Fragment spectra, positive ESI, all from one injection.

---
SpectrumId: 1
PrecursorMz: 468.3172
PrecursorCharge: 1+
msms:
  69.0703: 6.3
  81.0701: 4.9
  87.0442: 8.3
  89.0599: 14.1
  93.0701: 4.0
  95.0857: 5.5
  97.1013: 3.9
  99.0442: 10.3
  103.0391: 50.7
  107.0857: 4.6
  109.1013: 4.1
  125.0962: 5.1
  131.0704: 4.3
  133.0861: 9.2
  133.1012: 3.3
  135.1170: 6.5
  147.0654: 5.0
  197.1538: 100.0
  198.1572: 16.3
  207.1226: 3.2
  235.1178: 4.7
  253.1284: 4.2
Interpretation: Ranked ion formulas (unconfirmed): C22H46NO9+ (94% of fragment height). The first would be C22H42O9 as [M+NH4]+. If C22H46NO9+: fragment formulas: 253.1284 C10H21O7+, 235.1178 C10H19O6+, 197.1538 C12H21O2+, 147.0654 C6H11O4+, 135.1170 C10H15+, 133.0861 C6H13O3+, 131.0704 C6H11O3+, 125.0962 C8H13O+, 109.1013 C8H13+, 107.0857 C8H11+, 103.0391 C4H7O3+, 99.0442 C5H7O2+, 95.0857 C7H11+, 93.0701 C7H9+, 89.0599 C4H9O2+, 87.0442 C4H7O2+, 81.0701 C6H9+, 69.0703 C5H9+. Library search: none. tR 192 s.

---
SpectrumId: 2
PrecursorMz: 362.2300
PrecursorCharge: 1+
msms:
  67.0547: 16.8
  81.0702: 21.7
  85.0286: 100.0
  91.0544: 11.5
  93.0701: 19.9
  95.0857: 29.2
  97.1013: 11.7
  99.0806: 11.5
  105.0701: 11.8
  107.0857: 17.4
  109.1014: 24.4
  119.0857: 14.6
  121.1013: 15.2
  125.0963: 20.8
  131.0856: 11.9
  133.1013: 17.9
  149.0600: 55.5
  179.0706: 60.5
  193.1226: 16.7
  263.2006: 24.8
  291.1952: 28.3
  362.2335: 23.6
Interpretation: Tentatively the lipid CAR 12:2 (C19H33NO4, [M+Na]+). Another ion of the same compound would help confirm this. (p = 0.70). tR 193 s.
Peak assignments: 362.2335 = C19H33NNaO4+ precursor; 263.2006 = C17H27O2+; 193.1226 = C12H17O2+; 179.0706 = C10H11O3+; 149.0600 = C9H9O2+; 133.1013 = C10H13+; 131.0856 = C10H11+; 125.0963 = C8H13O+; 121.1013 = C9H13+; 119.0857 = C9H11+; 109.1014 = C8H13+; 107.0857 = C8H11+; 105.0701 = C8H9+; 99.0806 = C6H11O+; 97.1013 = C7H13+; 95.0857 = C7H11+; 93.0701 = C7H9+; 91.0544 = C7H7+; 85.0286 = C4H5O2+; 81.0702 = C6H9+; 67.0547 = C5H7+

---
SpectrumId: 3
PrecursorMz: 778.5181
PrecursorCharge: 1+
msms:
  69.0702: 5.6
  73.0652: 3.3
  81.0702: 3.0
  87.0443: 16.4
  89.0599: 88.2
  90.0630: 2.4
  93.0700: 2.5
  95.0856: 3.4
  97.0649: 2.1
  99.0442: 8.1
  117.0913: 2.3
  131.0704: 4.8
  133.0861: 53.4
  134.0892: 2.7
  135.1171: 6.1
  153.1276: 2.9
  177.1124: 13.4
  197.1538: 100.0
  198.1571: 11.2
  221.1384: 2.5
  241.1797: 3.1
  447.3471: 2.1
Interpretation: Low-mass fragments fit 135.1171 C10H15+, 89.0599 C4H9O2+, 87.0443 C4H7O2+, 69.0702 C5H9+. No formula scored well. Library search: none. tR 196 s.

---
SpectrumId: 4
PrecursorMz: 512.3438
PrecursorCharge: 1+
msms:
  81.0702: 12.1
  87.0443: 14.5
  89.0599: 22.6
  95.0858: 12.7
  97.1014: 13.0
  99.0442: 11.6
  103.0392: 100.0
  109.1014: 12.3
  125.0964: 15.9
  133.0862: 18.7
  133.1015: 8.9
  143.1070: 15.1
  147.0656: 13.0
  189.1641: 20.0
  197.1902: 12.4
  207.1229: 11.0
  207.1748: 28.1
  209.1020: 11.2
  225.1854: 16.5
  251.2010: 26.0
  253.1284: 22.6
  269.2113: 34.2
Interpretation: Ion formula probably C24H50NO10+. (p = 0.69). tR 204 s.
Peak assignments: 269.2113 = C16H29O3+; 253.1284 = C10H21O7+; 251.2010 = C16H27O2+; 225.1854 = C14H25O2+; 209.1020 = C8H17O6+; 207.1748 = C14H23O+; 207.1229 = C9H19O5+; 197.1902 = C13H25O+; 189.1641 = C14H21+; 147.0656 = C6H11O4+; 143.1070 = C8H15O2+; 133.1015 = C10H13+; 133.0862 = C6H13O3+; 125.0964 = C8H13O+; 109.1014 = C8H13+; 103.0392 = C4H7O3+; 99.0442 = C5H7O2+; 97.1014 = C7H13+; 95.0858 = C7H11+; 89.0599 = C4H9O2+; 87.0443 = C4H7O2+; 81.0702 = C6H9+

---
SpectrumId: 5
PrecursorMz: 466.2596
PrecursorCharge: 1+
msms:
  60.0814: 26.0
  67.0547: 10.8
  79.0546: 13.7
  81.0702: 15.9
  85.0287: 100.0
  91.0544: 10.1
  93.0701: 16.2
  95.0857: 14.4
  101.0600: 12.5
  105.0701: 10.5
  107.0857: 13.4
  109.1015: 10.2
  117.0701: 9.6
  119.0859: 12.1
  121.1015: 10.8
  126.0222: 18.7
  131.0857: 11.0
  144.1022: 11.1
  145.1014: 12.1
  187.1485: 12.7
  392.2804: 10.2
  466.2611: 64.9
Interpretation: Ranked ion formulas (unconfirmed): C28H36NO5+ (90% of fragment height). The first would be C28H35NO5 as [M+H]+. If C28H36NO5+: assigned ions: 187.1485 C14H19+, 145.1014 C11H13+, 144.1022 C7H14NO2+, 131.0857 C10H11+, 121.1015 C9H13+, 119.0859 C9H11+, 117.0701 C9H9+, 109.1015 C8H13+, 107.0857 C8H11+, 105.0701 C8H9+, 101.0600 C5H9O2+, 95.0857 C7H11+, 93.0701 C7H9+, 91.0544 C7H7+, 85.0287 C4H5O2+, 81.0702 C6H9+, 79.0546 C6H7+, 67.0547 C5H7+, 60.0814 C3H10N+. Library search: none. tR 205 s.

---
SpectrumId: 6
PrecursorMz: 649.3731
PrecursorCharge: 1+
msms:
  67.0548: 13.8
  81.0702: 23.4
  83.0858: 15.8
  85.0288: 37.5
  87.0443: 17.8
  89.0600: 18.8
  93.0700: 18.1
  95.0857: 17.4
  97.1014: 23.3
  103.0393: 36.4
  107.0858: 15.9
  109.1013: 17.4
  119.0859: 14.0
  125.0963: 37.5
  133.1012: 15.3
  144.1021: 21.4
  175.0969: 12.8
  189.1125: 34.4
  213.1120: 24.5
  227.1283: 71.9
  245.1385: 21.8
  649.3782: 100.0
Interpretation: Low-mass fragments fit 133.1012 C10H13+, 119.0859 C9H11+, 109.1013 C8H13+, 107.0858 C8H11+, 103.0393 C4H7O3+, 97.1014 C7H13+, 95.0857 C7H11+, 93.0700 C7H9+, 89.0600 C4H9O2+, 87.0443 C4H7O2+, 85.0288 C4H5O2+, 83.0858 C6H11+, 81.0702 C6H9+, 67.0548 C5H7+. No formula scored well. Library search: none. tR 206 s.

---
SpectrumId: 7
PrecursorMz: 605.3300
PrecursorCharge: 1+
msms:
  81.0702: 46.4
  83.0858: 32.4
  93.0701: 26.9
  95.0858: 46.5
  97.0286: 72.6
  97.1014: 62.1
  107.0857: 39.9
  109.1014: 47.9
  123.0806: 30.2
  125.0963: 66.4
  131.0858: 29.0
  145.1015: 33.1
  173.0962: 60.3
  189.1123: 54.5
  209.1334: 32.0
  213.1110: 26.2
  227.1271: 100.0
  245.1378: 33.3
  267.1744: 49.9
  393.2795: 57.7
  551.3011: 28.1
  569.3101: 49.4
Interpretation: Neutral losses: 2 H2O to 569.3101. Low-mass fragments fit 145.1015 C11H13+, 131.0858 C10H11+, 109.1014 C8H13+, 107.0857 C8H11+, 97.1014 C7H13+, 97.0286 C5H5O2+, 95.0858 C7H11+, 93.0701 C7H9+, 83.0858 C6H11+, 81.0702 C6H9+. Ranked ion formulas (unconfirmed): C31H50NaO10+ (94% of fragment height). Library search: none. tR 209 s.

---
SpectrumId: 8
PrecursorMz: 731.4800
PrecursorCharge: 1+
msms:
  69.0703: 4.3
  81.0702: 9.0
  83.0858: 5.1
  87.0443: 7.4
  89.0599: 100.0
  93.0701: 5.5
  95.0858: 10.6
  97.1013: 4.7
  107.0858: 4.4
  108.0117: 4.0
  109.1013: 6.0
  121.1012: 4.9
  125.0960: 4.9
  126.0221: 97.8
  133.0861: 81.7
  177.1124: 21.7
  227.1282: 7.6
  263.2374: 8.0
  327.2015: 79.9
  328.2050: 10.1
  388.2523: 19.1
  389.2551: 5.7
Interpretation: Low-mass fragments fit 109.1013 C8H13+, 95.0858 C7H11+, 93.0701 C7H9+, 89.0599 C4H9O2+, 87.0443 C4H7O2+, 83.0858 C6H11+, 81.0702 C6H9+. No formula scored well. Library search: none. tR 212 s.

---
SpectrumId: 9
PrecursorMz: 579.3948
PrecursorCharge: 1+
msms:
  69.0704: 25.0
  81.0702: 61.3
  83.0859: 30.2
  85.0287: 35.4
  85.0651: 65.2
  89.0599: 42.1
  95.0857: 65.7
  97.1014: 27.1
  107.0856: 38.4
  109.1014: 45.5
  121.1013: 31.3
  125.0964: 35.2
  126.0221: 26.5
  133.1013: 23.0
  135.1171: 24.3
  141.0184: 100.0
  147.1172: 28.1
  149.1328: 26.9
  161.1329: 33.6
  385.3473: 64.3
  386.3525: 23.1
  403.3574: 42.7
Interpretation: Low-mass fragments fit 161.1329 C12H17+, 149.1328 C11H17+, 147.1172 C11H15+, 135.1171 C10H15+, 133.1013 C10H13+, 125.0964 C8H13O+, 121.1013 C9H13+, 109.1014 C8H13+, 107.0856 C8H11+, 97.1014 C7H13+, 95.0857 C7H11+, 89.0599 C4H9O2+, 85.0651 C5H9O+, 85.0287 C4H5O2+, 83.0859 C6H11+, 81.0702 C6H9+, 69.0704 C5H9+. No formula scored well. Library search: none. tR 212 s.

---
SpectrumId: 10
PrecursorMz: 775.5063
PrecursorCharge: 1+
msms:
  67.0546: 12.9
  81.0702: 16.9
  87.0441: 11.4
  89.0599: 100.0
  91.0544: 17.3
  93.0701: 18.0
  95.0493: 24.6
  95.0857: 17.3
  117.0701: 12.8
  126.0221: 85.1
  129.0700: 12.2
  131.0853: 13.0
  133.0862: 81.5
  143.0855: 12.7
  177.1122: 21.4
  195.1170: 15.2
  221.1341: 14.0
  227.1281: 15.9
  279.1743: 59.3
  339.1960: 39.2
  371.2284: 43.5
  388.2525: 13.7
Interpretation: Low-mass fragments fit 143.0855 C11H11+, 131.0853 C10H11+, 129.0700 C10H9+, 117.0701 C9H9+, 95.0857 C7H11+, 93.0701 C7H9+, 91.0544 C7H7+, 89.0599 C4H9O2+, 87.0441 C4H7O2+, 81.0702 C6H9+, 67.0546 C5H7+. No formula scored well. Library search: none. tR 213 s.

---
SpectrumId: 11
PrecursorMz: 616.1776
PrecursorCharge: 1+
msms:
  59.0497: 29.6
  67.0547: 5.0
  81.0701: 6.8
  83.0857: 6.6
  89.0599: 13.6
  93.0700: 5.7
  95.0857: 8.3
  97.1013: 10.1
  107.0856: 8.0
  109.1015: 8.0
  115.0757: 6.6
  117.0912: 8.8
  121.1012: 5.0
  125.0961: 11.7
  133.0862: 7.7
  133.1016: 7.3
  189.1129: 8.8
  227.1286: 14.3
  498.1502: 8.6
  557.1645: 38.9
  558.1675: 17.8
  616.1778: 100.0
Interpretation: Low-mass fragments fit 133.1016 C10H13+, 133.0862 C6H13O3+, 121.1012 C9H13+, 115.0757 C6H11O2+, 109.1015 C8H13+, 107.0856 C8H11+, 97.1013 C7H13+, 95.0857 C7H11+, 93.0700 C7H9+, 89.0599 C4H9O2+, 83.0857 C6H11+, 81.0701 C6H9+, 67.0547 C5H7+, 59.0497 C3H7O+. No formula scored well. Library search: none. tR 217 s.

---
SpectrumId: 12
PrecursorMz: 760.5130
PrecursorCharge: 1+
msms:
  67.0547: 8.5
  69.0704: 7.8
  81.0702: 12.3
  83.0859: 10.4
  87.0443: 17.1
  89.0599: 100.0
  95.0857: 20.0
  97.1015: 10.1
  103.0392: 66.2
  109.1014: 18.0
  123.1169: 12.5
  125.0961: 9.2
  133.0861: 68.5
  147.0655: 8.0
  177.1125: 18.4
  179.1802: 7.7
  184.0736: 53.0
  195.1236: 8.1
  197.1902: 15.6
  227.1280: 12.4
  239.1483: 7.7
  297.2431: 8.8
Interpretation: Likely the lipid PS 34:2 (C40H74NO10P, [M+H]+). (p = 0.73). tR 219 s.
Peak assignments: 297.2431 = C18H33O3+; 239.1483 = C10H23O6+; 227.1280 = C12H19O4+; 197.1902 = C13H25O+; 195.1236 = C8H19O5+; 184.0736 = C5H15NO4P+; 179.1802 = C13H23+; 147.0655 = C6H11O4+; 125.0961 = C8H13O+; 123.1169 = C9H15+; 109.1014 = C8H13+; 103.0392 = C4H7O3+; 97.1015 = C7H13+; 95.0857 = C7H11+; 87.0443 = C4H7O2+; 83.0859 = C6H11+; 81.0702 = C6H9+; 69.0704 = C5H9+; 67.0547 = C5H7+

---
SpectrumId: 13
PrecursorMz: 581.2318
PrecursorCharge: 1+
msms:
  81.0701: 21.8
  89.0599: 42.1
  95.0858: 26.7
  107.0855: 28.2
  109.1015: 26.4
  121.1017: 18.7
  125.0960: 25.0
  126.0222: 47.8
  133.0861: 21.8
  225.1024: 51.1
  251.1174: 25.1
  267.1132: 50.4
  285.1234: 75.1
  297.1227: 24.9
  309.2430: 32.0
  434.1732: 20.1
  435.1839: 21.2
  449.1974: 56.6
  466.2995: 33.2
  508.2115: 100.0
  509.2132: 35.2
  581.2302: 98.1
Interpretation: Low-mass fragments fit 121.1017 C9H13+, 109.1015 C8H13+, 107.0855 C8H11+, 95.0858 C7H11+, 89.0599 C4H9O2+, 81.0701 C6H9+. No formula scored well. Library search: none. tR 220 s.

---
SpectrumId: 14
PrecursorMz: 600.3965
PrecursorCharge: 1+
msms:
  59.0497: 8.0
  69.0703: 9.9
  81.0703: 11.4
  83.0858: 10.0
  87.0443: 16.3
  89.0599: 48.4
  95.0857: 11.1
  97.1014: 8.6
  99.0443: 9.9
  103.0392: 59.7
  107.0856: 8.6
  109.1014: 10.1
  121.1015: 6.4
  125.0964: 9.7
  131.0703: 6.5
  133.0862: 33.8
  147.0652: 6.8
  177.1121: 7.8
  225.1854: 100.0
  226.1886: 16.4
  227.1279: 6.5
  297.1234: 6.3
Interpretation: Low-mass fragments fit 125.0964 C8H13O+, 121.1015 C9H13+, 109.1014 C8H13+, 107.0856 C8H11+, 103.0392 C4H7O3+, 99.0443 C5H7O2+, 97.1014 C7H13+, 95.0857 C7H11+, 89.0599 C4H9O2+, 87.0443 C4H7O2+, 83.0858 C6H11+, 81.0703 C6H9+, 69.0703 C5H9+, 59.0497 C3H7O+. Ranked ion formulas (unconfirmed): C28H58NO12+ (95% of fragment height). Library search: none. tR 220 s.

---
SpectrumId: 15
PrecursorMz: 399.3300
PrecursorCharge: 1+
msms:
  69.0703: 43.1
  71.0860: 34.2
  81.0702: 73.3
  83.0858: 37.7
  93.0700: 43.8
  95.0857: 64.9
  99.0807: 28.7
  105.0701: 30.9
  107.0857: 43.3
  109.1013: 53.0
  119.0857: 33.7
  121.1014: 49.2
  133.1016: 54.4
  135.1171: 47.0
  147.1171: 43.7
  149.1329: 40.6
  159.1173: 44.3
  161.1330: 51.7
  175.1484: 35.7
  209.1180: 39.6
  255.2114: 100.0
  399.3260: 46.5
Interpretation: Low-mass fragments fit 161.1330 C12H17+, 159.1173 C12H15+, 149.1329 C11H17+, 147.1171 C11H15+, 135.1171 C10H15+, 133.1016 C10H13+, 121.1014 C9H13+, 119.0857 C9H11+, 109.1013 C8H13+, 107.0857 C8H11+, 105.0701 C8H9+, 99.0807 C6H11O+, 95.0857 C7H11+, 93.0700 C7H9+, 83.0858 C6H11+, 81.0702 C6H9+, 71.0860 C5H11+, 69.0703 C5H9+. No formula scored well. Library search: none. tR 236 s.

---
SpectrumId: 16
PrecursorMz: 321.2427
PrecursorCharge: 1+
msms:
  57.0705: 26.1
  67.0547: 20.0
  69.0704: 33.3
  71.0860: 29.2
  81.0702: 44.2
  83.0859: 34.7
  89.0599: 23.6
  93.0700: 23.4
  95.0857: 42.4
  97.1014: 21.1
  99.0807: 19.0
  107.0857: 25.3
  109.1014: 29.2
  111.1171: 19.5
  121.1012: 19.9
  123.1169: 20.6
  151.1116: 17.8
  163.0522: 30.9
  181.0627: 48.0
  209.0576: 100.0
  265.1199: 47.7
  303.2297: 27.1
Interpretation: C20H33O3+; most likely C20H32O3 as [M+H]+. No structure assigned. (p = 0.75). tR 239 s.
Peak assignments: 151.1116 = C10H15O+; 123.1169 = C9H15+; 121.1012 = C9H13+; 111.1171 = C8H15+; 109.1014 = C8H13+; 107.0857 = C8H11+; 99.0807 = C6H11O+; 97.1014 = C7H13+; 95.0857 = C7H11+; 93.0700 = C7H9+; 83.0859 = C6H11+; 81.0702 = C6H9+; 71.0860 = C5H11+; 69.0704 = C5H9+; 67.0547 = C5H7+; 57.0705 = C4H9+

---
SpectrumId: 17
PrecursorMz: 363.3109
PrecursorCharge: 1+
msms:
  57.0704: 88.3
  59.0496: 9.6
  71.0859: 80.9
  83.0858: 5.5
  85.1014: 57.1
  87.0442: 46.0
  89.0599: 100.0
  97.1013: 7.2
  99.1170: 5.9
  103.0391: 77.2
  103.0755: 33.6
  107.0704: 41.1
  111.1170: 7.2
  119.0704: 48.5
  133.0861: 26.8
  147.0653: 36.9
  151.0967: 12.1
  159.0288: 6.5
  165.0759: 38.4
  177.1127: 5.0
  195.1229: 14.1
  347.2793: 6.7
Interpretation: Likely 3,6,9,12-Tetraoxatetracosan-1-ol, CCCCCCCCCCCCOCCOCCOCCOCCO or a close isomer (C20H42O5, [M+H]+). Likely class: Organooxygen compounds. (p = 0.72). tR 282 s.
Peak assignments: 347.2793 = C19H39O5+; 195.1229 = C8H19O5+; 165.0759 = C6H13O5+; 151.0967 = C6H15O4+; 147.0653 = C6H11O4+; 119.0704 = C5H11O3+; 111.1170 = C8H15+; 107.0704 = C4H11O3+; 103.0755 = C5H11O2+; 103.0391 = C4H7O3+; 99.1170 = C7H15+; 97.1013 = C7H13+; 87.0442 = C4H7O2+; 85.1014 = C6H13+; 83.0858 = C6H11+; 71.0859 = C5H11+; 59.0496 = C3H7O+; 57.0704 = C4H9+
Ranked candidates for C20H42O5 [M+H]+: 3,6,9,12-Tetraoxatetracosan-1-ol, CCCCCCCCCCCCOCCOCCOCCOCCO 20%; 2-[2-[2-[2-(3-methylundecoxy)ethoxy]ethoxy]ethoxy]ethanol, CCCCCCCCC(C)CCOCCOCCOCCOCCO 5%; none of these 75%

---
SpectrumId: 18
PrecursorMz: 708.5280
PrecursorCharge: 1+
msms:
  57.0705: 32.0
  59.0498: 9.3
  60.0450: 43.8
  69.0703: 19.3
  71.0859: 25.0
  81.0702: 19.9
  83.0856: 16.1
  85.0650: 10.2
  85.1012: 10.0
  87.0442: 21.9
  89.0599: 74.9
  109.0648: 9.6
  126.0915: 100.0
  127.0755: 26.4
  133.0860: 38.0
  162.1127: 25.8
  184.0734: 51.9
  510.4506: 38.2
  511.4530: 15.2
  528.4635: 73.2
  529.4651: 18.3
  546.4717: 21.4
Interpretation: Neutral losses: C6H12O6 to 528.4635. Low-mass fragments fit 89.0599 C4H9O2+, 87.0442 C4H7O2+, 85.1012 C6H13+, 83.0856 C6H11+, 81.0702 C6H9+, 71.0859 C5H11+, 69.0703 C5H9+, 60.0450 C2H6NO+, 59.0498 C3H7O+, 57.0705 C4H9+. Ranked ion formulas (unconfirmed): C37H74NO11+ (100% of fragment height). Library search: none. tR 314 s.

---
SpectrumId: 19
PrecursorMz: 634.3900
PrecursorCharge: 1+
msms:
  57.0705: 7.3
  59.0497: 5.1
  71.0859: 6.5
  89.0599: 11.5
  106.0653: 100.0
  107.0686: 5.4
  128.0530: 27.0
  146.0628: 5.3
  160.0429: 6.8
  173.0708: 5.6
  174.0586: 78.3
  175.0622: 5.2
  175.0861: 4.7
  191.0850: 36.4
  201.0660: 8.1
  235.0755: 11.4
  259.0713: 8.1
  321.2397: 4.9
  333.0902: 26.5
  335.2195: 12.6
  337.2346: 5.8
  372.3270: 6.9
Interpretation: Low-mass fragments fit 106.0653 C7H8N+, 89.0599 C4H9O2+, 71.0859 C5H11+, 59.0497 C3H7O+, 57.0705 C4H9+. No formula scored well. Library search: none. tR 316 s.

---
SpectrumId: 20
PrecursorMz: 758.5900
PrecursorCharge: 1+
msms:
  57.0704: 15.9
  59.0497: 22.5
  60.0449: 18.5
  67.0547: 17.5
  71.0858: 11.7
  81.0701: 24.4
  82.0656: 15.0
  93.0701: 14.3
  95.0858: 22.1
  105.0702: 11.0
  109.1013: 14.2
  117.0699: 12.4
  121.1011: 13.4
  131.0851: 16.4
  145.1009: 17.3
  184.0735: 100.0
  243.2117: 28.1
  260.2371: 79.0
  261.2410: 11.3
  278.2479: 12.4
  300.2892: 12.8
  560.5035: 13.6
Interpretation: Low-mass fragments fit 145.1009 C11H13+, 131.0851 C10H11+, 121.1011 C9H13+, 117.0699 C9H9+, 109.1013 C8H13+, 105.0702 C8H9+, 95.0858 C7H11+, 93.0701 C7H9+, 82.0656 C5H8N+, 81.0701 C6H9+, 71.0858 C5H11+, 67.0547 C5H7+, 60.0449 C2H6NO+, 59.0497 C3H7O+, 57.0704 C4H9+. No formula scored well. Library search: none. tR 335 s.

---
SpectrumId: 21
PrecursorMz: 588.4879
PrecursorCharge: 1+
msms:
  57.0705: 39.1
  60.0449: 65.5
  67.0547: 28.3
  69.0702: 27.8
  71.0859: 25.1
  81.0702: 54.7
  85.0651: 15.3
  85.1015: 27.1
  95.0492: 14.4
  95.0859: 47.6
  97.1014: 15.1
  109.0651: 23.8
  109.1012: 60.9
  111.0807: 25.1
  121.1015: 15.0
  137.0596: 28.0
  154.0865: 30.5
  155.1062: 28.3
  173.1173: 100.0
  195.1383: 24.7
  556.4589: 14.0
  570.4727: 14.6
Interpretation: Low-mass fragments fit 121.1015 C9H13+, 111.0807 C7H11O+, 109.1012 C8H13+, 109.0651 C7H9O+, 97.1014 C7H13+, 95.0859 C7H11+, 85.1015 C6H13+, 85.0651 C5H9O+, 81.0702 C6H9+, 71.0859 C5H11+, 69.0702 C5H9+, 67.0547 C5H7+, 60.0449 C2H6NO+, 57.0705 C4H9+. No formula scored well. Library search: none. tR 349 s.

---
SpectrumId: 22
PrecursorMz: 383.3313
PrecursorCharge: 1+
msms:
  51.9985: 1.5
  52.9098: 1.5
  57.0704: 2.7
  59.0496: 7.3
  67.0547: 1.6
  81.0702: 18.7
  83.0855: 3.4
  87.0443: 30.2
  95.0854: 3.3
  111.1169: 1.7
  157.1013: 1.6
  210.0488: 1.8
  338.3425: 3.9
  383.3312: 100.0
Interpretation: Composition C27H43O+; not identified further. This scan alone may not settle the call. tR 358 s.

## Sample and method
Organism: Homo sapiens
Mass spectrometer: Q Exactive
Material: feces
Method: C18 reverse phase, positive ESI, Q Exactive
Time: day 4
Extract: ethanol-water (9:1)
Tags: SEED, untargeted metabolomics, fecal
Accession: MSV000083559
